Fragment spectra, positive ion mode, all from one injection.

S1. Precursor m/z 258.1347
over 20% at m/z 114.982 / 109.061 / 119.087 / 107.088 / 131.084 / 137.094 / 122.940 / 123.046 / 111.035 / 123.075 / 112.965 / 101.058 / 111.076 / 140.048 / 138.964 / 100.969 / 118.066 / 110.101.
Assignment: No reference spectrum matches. No confident formula. It comes off at 4.4 min.

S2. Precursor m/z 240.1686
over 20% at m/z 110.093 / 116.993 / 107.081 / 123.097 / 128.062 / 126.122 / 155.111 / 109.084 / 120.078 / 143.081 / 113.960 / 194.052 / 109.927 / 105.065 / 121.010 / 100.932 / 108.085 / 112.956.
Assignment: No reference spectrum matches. No confident formula. Fragments with one fitting formula: 107.081 C3H11N2O2+. It comes off at 4.9 min.

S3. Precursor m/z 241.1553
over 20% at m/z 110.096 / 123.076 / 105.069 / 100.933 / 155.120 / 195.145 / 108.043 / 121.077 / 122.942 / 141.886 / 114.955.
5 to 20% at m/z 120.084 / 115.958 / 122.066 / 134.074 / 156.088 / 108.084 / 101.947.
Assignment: Tentative composition C12H21N2O3+. This scan alone may not settle the call. Much of the strong signal is not assigned to this ion. It comes off at 4.7 min.

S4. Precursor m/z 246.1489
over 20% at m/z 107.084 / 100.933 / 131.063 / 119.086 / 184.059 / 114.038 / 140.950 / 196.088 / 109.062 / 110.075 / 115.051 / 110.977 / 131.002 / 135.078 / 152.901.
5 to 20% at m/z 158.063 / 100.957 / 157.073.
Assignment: Tentative composition C15H20NO2+. Much of the strong signal is not assigned to this ion. It comes off at 4.5 min.

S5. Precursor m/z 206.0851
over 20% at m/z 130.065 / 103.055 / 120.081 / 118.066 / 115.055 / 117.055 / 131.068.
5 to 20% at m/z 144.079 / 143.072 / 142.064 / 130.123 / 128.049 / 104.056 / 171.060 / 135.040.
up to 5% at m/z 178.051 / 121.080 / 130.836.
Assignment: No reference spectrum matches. No confident formula. Fragments with one fitting formula: 130.123 C7H16NO+, 130.065 C9H8N+, 117.055 C5H9O3+. Often a marker: 130.065 (indole methylene); isomers are possible. It comes off at 4.7 min.

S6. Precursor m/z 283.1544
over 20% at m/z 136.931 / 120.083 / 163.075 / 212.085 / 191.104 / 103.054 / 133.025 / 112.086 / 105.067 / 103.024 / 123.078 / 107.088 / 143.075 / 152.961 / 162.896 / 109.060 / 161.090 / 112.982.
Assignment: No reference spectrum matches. No confident formula. Fragments with one fitting formula: 112.086 C5H10N3+, 103.054 C8H7+. It comes off at 4.6 min.

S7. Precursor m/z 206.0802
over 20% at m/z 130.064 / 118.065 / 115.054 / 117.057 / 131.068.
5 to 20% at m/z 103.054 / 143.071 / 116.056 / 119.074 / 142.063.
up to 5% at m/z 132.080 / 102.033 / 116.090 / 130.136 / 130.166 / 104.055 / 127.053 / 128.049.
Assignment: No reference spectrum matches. No confident formula. Fragments with one fitting formula: 118.065 C8H8N+, 115.054 C9H7+, 103.054 C8H7+. It comes off at 5.0 min.

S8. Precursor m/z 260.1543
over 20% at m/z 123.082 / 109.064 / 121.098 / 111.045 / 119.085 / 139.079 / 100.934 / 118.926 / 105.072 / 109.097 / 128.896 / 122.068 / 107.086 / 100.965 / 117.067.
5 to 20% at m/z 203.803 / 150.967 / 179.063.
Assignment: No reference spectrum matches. No confident formula. Fragments with one fitting formula: 107.086 C8H11+. It comes off at 5.3 min.

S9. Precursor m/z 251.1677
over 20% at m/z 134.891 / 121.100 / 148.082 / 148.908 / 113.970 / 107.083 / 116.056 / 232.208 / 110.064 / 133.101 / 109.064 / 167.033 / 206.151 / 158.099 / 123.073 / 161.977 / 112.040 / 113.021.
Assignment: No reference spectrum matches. No confident formula. It comes off at 5.1 min.

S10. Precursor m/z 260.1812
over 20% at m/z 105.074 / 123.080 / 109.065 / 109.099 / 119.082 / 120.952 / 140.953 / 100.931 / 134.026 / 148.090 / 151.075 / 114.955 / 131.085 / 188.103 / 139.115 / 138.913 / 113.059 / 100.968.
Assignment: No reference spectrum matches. No confident formula. It comes off at 4.5 min.

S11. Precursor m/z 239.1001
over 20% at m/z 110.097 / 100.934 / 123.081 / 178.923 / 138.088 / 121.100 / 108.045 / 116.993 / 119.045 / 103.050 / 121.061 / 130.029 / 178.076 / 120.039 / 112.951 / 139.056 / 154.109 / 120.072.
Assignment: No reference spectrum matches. No confident formula. Fragments with one fitting formula: 110.097 C7H12N+, 103.050 C3H7N2O2+. It comes off at 4.5 min.

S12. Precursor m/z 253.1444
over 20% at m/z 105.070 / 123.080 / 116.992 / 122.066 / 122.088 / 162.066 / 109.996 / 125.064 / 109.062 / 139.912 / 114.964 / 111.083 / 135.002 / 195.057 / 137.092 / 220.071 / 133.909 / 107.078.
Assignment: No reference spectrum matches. No confident formula. Fragments with one fitting formula: 105.070 C8H9+. It comes off at 4.9 min.

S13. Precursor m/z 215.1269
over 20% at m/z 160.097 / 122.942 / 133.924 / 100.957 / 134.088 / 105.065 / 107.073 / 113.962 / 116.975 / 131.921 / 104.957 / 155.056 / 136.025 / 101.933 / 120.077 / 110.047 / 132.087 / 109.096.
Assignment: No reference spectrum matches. No confident formula. Fragments with one fitting formula: 160.097 C7H14NO3+. It comes off at 4.7 min.

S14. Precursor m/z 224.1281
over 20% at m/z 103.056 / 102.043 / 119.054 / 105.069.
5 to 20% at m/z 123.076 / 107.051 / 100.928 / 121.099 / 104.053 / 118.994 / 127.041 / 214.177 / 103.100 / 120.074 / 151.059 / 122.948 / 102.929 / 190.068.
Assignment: Tentative composition C12H18NO3+. Much of the strong signal is not assigned to this ion. It comes off at 4.8 min.

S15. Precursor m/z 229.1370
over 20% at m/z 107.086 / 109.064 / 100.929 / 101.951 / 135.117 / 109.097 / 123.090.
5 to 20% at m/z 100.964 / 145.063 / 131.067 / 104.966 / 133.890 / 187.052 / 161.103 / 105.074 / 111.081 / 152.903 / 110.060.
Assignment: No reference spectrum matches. No confident formula. Fragments with one fitting formula: 135.117 C10H15+, 111.081 C7H11O+, 107.086 C8H11+. It comes off at 5.1 min.

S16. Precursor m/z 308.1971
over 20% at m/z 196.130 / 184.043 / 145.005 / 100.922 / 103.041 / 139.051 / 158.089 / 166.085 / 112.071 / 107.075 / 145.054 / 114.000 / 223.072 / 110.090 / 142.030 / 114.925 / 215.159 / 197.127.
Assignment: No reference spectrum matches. No confident formula. Fragments with one fitting formula: 139.051 C6H7N2O2+. It comes off at 4.8 min.

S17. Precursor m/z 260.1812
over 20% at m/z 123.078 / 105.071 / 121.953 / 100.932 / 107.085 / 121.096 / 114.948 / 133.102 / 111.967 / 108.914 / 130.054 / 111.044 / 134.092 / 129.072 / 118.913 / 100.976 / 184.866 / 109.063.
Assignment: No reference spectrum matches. No confident formula. It comes off at 5.0 min.

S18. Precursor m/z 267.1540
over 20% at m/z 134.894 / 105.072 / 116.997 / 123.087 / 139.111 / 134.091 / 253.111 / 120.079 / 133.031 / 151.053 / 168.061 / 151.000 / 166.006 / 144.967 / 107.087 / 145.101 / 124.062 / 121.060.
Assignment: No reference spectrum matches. No confident formula. It comes off at 4.6 min.

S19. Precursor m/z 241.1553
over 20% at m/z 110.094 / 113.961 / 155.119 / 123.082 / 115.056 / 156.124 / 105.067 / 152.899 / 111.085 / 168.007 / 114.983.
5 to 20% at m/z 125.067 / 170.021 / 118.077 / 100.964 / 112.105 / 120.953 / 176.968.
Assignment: Tentative composition C12H21N2O3+. This scan alone may not settle the call. Much of the strong signal is not assigned to this ion. It comes off at 5.1 min.

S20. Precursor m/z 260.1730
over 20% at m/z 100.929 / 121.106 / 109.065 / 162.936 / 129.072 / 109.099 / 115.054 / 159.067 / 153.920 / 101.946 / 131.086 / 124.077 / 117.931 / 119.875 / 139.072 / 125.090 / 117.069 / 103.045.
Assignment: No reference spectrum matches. No confident formula. Fragments with one fitting formula: 124.077 C7H10NO+. It comes off at 5.2 min.

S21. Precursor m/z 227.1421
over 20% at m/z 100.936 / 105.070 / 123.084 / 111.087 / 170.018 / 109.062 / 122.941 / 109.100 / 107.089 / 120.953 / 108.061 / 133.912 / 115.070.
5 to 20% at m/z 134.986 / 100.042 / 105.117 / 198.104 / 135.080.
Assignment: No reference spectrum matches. No confident formula. Fragments with one fitting formula: 105.070 C8H9+. It comes off at 4.5 min.

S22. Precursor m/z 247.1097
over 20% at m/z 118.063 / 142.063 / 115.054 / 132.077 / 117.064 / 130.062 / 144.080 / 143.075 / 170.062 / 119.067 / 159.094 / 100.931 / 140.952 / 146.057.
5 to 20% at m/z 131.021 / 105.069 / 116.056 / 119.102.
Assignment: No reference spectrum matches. No confident formula. Fragments with one fitting formula: 115.054 C9H7+. It comes off at 4.9 min.

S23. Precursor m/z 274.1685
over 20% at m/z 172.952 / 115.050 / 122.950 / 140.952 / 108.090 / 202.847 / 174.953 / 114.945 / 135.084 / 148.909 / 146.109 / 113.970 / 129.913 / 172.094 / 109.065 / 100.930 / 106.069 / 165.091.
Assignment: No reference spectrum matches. No confident formula. Fragments with one fitting formula: 109.065 C7H9O+. It comes off at 4.6 min.

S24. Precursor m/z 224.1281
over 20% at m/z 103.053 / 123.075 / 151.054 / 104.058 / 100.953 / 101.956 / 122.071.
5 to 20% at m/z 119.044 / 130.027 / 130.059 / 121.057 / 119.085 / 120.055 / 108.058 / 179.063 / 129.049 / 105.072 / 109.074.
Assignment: Tentative composition C12H18NO3+. Much of the strong signal is not assigned to this ion. It comes off at 5.3 min.

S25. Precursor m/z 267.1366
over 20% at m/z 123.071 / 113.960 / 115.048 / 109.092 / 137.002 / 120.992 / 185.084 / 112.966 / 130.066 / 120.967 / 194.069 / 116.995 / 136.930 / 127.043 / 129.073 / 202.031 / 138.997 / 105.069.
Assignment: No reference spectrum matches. No confident formula. Fragments with one fitting formula: 105.069 C8H9+. It comes off at 5.1 min.

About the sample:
Listed for the study as a whole: rat, mouse
MS platform: 6530 QTOF/MS
Preparation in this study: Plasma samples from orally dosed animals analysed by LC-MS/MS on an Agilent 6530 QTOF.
Sample: material: plasma
Title: sildenafil oral dosing in vivo data at rat, mouse
